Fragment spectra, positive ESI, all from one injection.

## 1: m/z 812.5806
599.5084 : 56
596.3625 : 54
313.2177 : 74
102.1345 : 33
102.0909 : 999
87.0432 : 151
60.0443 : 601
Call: Small ions: 87.0432 C4H7O2+, 60.0443 C2H6NO+. Elutes at 581 s.

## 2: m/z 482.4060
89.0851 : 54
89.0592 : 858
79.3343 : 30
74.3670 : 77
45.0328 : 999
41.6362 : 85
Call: C25H56NO7+; most likely C25H52O7 as [M+NH4]+. No structure assigned. A better scan would help confirm this. (p = 0.80). Elutes at 569 s.
Ranked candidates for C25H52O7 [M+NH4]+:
- 9% CCCCCCCCCCCCCOCCOCCOCCOCCOCCOCCO
- 5% CCCCCCCCCCCC(C)OCCOCCOCCOCCOCCOCCO (in silico)
- 86% other
Assigned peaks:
- 45.0328: C2H5O+

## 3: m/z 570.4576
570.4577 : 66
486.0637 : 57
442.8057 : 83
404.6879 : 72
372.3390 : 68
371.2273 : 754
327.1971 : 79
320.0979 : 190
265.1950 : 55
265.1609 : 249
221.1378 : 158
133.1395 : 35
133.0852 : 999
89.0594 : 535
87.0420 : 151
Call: C29H64NO9+; most likely C29H60O9 as [M+NH4]+. No structure assigned. Likely class: Organooxygen compounds. (p = 0.89). Elutes at 580 s.
Ranked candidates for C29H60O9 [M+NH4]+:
- 26% CCCCCCCCCCCC(C)OCCOCCOCCOCCOCCOCCOCCOCCO
- 14% CCCCCCCCCCCCCOCCOCCOCCOCCOCCOCCOCCOCCO
- 4% CCCCCCCCCCC(CC)OCCOCCOCCOCCOCCOCCOCCOCCO (in silico)
- 3% CCCCCCC(CCCCCC)OCCOCCOCCOCCOCCOCCOCCOCCO (in silico)
- 53% other
Assigned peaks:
- 89.0594: C4H9O2+
- 133.0852: C6H13O3+
- 221.1378: C10H21O5+
- 265.1950: C20H25+
- 371.2273: C16H35O9+
- 570.4577: precursor

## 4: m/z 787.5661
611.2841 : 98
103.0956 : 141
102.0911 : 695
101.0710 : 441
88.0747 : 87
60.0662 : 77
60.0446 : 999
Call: Small ions: 101.0710 C4H9N2O+, 88.0747 C4H10NO+, 60.0446 C2H6NO+. Elutes at 524 s.

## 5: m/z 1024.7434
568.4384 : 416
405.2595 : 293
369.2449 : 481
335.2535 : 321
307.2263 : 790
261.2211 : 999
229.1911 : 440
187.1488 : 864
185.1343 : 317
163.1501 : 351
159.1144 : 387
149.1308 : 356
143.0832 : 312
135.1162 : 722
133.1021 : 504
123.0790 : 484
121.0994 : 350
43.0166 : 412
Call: Small ions: 135.1162 C10H15+, 43.0166 C2H3O+. Elutes at 533 s.

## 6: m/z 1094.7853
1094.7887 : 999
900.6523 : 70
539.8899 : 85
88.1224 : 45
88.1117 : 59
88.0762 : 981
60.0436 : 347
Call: Small ions: 88.1117 C5H14N+, 88.0762 C4H10NO+, 60.0436 C2H6NO+. Elutes at 540 s.

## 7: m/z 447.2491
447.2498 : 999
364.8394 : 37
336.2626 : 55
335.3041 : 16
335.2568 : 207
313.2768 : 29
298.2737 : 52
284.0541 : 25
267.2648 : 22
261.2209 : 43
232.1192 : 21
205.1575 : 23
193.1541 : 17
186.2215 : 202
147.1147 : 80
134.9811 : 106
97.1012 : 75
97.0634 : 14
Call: Small ions: 97.1012 C7H13+. Elutes at 593 s.

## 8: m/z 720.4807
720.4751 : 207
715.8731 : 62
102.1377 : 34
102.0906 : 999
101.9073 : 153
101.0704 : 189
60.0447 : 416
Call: Small ions: 101.0704 C4H9N2O+, 60.0447 C2H6NO+. Elutes at 529 s.

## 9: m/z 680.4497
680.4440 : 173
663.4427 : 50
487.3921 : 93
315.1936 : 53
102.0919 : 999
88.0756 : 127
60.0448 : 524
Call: Small ions: 102.0919 C5H12NO+, 88.0756 C4H10NO+, 60.0448 C2H6NO+. Formula candidates: C34H67NO10P+ (92% of fragment height). Elutes at 522 s.

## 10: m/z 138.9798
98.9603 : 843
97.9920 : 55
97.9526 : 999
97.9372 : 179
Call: Likely inorganic or metal-containing ion. A better scan would help confirm this. (p = 0.54). Elutes at 595 s.

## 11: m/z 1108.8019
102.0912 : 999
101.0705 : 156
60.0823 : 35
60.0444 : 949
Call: Small ions: 101.0705 C4H9N2O+, 60.0444 C2H6NO+. Elutes at 536 s.

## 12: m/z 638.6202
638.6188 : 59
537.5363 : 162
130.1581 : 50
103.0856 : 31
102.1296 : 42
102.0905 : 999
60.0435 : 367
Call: Ion formula probably C39H80N3O3+. (p = 0.60). Elutes at 545 s.
Assigned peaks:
- 60.0435: C2H6NO+
- 102.0905: C5H12NO+
- 130.1581: C8H20N+
- 537.5363: C34H69N2O2+
- 638.6188: precursor

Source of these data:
Source: Thapsia garganica
Preparation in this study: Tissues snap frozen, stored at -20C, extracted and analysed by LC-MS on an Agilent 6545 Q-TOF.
Title: Thapsia Chemical Defense
